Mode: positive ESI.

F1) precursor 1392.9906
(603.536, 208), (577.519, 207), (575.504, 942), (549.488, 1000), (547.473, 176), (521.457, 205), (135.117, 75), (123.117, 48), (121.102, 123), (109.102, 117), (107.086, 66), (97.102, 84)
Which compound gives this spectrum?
The ion is C75H144NO17P2+. Some main peaks are unassigned, so the spectrum may be mixed. Elutes at 9.7 min. Energy setting: 40.

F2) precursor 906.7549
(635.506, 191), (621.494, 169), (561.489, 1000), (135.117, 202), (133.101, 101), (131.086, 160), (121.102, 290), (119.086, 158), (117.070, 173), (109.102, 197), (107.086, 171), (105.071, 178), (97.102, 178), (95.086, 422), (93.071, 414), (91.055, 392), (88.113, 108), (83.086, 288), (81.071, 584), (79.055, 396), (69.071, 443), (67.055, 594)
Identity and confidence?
The ion is C58H100NO6+. Likely class: Glycerolipids. Elutes at 9.6 min. Energy setting: 40.
Fragment ions: 67.055: C5H7+; 69.071: C5H9+; 79.055: C6H7+; 81.071: C6H9+; 83.086: C6H11+; 91.055: C7H7+; 93.071: C7H9+; 95.086: C7H11+; 97.102: C7H13+; 105.071: C8H9+; 107.086: C8H11+; 109.102: C8H13+; 117.070: C9H9+; 119.086: C9H11+; 121.102: C9H13+; 131.086: C10H11+; 133.101: C10H13+; 135.117: C10H15+; 635.506: C42H67O4+

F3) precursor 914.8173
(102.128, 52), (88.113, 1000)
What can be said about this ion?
Ion formula probably C58H108NO6+. Elutes at 9.7 min. Energy setting: 40.

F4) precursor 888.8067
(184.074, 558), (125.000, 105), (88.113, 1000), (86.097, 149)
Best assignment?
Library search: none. Formula: undetermined. Fragments with one fitting formula: 88.113 C5H14N+, 86.097 C5H12N+. Elutes at 9.6 min. Energy setting: 40.

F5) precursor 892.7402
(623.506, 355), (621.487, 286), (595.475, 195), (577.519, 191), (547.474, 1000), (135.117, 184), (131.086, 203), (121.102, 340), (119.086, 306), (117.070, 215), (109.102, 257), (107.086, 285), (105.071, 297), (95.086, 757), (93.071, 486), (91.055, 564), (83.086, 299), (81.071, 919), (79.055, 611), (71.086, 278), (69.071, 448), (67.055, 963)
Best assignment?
The ion is C57H98NO6+. Likely class: Glycerolipids. Elutes at 9.6 min. Energy setting: 40.
Fragment ions: 67.055: C5H7+; 69.071: C5H9+; 71.086: C5H11+; 79.055: C6H7+; 81.071: C6H9+; 83.086: C6H11+; 91.055: C7H7+; 93.071: C7H9+; 95.086: C7H11+; 105.071: C8H9+; 107.086: C8H11+; 109.102: C8H13+; 117.070: C9H9+; 119.086: C9H11+; 121.102: C9H13+; 131.086: C10H11+; 135.117: C10H15+; 595.475: C39H63O4+; 623.506: C41H67O4+

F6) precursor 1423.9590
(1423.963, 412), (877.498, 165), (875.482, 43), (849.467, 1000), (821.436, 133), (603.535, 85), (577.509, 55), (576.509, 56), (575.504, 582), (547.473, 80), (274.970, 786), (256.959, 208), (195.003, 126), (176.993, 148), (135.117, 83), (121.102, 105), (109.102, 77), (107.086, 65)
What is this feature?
Ion formula probably C77H142NaO17P2+. Another ion of the same compound would help confirm this. Some main peaks are unassigned, so the spectrum may be mixed. Elutes at 9.7 min. Energy setting: 40.

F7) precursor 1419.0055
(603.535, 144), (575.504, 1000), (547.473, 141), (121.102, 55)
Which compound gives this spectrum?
The ion is C77H146NO17P2+. Some main peaks are unassigned, so the spectrum may be mixed. Elutes at 9.7 min. Energy setting: 40.

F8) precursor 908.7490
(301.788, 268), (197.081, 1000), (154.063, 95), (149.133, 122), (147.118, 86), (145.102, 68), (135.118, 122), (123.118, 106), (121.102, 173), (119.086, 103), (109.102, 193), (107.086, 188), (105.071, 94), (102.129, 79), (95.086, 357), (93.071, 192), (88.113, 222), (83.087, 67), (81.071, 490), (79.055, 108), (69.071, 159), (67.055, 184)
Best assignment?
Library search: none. Formula: undetermined. Fragments with one fitting formula: 149.133 C11H17+, 145.102 C11H13+, 135.118 C10H15+, 123.118 C9H15+, 121.102 C9H13+, 109.102 C8H13+, 107.086 C8H11+, 105.071 C8H9+, 102.129 C6H16N+, 95.086 C7H11+, 93.071 C7H9+, 88.113 C5H14N+, 81.071 C6H9+. Elutes at 9.6 min. Energy setting: 40.

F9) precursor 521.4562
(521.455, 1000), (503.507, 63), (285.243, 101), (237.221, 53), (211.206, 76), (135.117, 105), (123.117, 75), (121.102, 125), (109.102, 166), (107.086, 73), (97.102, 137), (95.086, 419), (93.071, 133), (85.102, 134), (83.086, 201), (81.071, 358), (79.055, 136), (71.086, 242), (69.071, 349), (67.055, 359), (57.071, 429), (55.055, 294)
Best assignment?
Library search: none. Formula: undetermined. Fragments with one fitting formula: 123.117 C9H15+, 121.102 C9H13+, 109.102 C8H13+, 107.086 C8H11+, 97.102 C7H13+, 95.086 C7H11+, 93.071 C7H9+, 85.102 C6H13+, 83.086 C6H11+, 81.071 C6H9+, 79.055 C6H7+, 71.086 C5H11+, 69.071 C5H9+, 67.055 C5H7+. Elutes at 9.7 min. Energy setting: 40.

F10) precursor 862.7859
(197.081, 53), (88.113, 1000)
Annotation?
Ion formula probably C54H104NO6+. Elutes at 9.6 min. Energy setting: 40.
Fragment ions: 197.081: C10H13O4+

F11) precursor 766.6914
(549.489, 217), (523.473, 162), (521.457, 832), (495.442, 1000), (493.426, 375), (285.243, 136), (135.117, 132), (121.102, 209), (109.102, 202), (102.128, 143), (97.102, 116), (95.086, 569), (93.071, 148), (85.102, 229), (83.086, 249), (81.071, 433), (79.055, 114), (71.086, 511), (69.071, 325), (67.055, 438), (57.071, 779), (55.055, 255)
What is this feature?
The ion is C47H92NO6+. Likely class: Glycerolipids. Elutes at 9.7 min. Energy setting: 40.
Fragment ions: 55.055: C4H7+; 57.071: C4H9+; 67.055: C5H7+; 69.071: C5H9+; 71.086: C5H11+; 79.055: C6H7+; 81.071: C6H9+; 83.086: C6H11+; 85.102: C6H13+; 93.071: C7H9+; 95.086: C7H11+; 97.102: C7H13+; 109.102: C8H13+; 121.102: C9H13+; 135.117: C10H15+

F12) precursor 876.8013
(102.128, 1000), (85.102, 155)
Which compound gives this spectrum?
Ion formula probably C55H106NO6+. Likely class: Glycerolipids. Elutes at 9.6 min. Energy setting: 40.
Fragment ions: 85.102: C6H13+

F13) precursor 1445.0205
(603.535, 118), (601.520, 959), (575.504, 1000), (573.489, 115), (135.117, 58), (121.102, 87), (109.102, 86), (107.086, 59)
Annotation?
The ion is C79H148NO17P2+. Some main peaks are unassigned, so the spectrum may be mixed. Elutes at 9.6 min. Energy setting: 40.

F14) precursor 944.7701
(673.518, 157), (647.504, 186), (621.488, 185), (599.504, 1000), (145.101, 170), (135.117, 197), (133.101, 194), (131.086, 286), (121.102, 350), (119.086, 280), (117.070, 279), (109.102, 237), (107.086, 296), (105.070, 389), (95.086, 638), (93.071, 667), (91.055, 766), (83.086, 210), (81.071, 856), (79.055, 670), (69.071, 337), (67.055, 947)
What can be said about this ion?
The ion is C61H102NO6+. Likely class: Glycerolipids. Elutes at 9.7 min. Energy setting: 40.
Fragment ions: 67.055: C5H7+; 69.071: C5H9+; 79.055: C6H7+; 81.071: C6H9+; 83.086: C6H11+; 91.055: C7H7+; 93.071: C7H9+; 95.086: C7H11+; 105.070: C8H9+; 107.086: C8H11+; 109.102: C8H13+; 117.070: C9H9+; 119.086: C9H11+; 121.102: C9H13+; 131.086: C10H11+; 133.101: C10H13+; 135.117: C10H15+; 145.101: C11H13+

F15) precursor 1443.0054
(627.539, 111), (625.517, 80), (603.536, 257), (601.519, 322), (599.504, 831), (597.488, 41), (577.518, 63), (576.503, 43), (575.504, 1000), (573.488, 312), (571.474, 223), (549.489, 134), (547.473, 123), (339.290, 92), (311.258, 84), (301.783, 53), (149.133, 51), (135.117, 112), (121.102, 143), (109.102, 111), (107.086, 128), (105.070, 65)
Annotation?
Ion formula probably C79H146NO17P2+. Some main peaks are unassigned, so the spectrum may be mixed. Elutes at 9.6 min. Energy setting: 40.

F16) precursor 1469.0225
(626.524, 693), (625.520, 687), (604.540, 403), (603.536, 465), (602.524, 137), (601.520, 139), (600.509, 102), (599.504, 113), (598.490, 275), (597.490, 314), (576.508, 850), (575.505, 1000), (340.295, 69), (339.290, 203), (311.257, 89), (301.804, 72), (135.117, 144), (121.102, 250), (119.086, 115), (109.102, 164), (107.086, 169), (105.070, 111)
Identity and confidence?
The ion is C81H148NO17P2+. Some main peaks are unassigned, so the spectrum may be mixed. Elutes at 9.6 min. Energy setting: 40.

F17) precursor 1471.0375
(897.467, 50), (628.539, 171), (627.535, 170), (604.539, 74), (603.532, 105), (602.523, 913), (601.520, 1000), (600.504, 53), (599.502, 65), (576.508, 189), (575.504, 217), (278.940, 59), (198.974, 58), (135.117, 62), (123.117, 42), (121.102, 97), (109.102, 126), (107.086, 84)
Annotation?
The ion is C81H150NO17P2+. This scan alone may not settle the call. Some main peaks are unassigned, so the spectrum may be mixed. Elutes at 9.7 min. Energy setting: 40.

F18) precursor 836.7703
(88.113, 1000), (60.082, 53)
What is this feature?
Ion formula probably C52H102NO6+. Likely class: Glycerolipids. Elutes at 9.7 min. Energy setting: 40.

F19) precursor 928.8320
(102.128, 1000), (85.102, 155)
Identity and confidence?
Ion formula probably C59H110NO6+. Elutes at 9.7 min. Energy setting: 40.
Fragment ions: 85.102: C6H13+

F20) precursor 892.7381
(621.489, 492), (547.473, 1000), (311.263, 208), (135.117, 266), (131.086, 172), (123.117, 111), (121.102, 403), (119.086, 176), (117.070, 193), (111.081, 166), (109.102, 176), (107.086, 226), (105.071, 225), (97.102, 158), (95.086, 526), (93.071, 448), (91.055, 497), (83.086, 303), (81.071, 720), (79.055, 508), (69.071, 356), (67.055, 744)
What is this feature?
The ion is C57H98NO6+. Likely class: Glycerolipids. Elutes at 9.6 min. Energy setting: 40.
Fragment ions: 67.055: C5H7+; 69.071: C5H9+; 79.055: C6H7+; 81.071: C6H9+; 83.086: C6H11+; 91.055: C7H7+; 93.071: C7H9+; 95.086: C7H11+; 97.102: C7H13+; 105.071: C8H9+; 107.086: C8H11+; 109.102: C8H13+; 111.081: C7H11O+; 117.070: C9H9+; 119.086: C9H11+; 121.102: C9H13+; 123.117: C9H15+; 131.086: C10H11+; 135.117: C10H15+; 311.263: C22H33N+•

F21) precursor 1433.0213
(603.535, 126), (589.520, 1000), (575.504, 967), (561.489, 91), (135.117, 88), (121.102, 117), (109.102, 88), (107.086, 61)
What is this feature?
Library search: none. Formula: undetermined. Fragments with one fitting formula: 121.102 C9H13+, 109.102 C8H13+, 107.086 C8H11+. Elutes at 9.7 min. Energy setting: 40.

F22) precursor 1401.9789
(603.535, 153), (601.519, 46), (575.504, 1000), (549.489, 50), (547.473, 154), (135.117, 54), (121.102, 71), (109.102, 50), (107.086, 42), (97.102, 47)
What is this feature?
Ion formula probably C77H143O17P2+. Some main peaks are unassigned, so the spectrum may be mixed. Elutes at 9.7 min. Energy setting: 40.

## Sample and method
Source: Homo sapiens
Instrument: Thermo Q Exactive HF hybrid Orbitrap
Sample: material: A549 cells; strain: A549; time: 4 days; treatment: mock infection (DMEM only)
Dataset: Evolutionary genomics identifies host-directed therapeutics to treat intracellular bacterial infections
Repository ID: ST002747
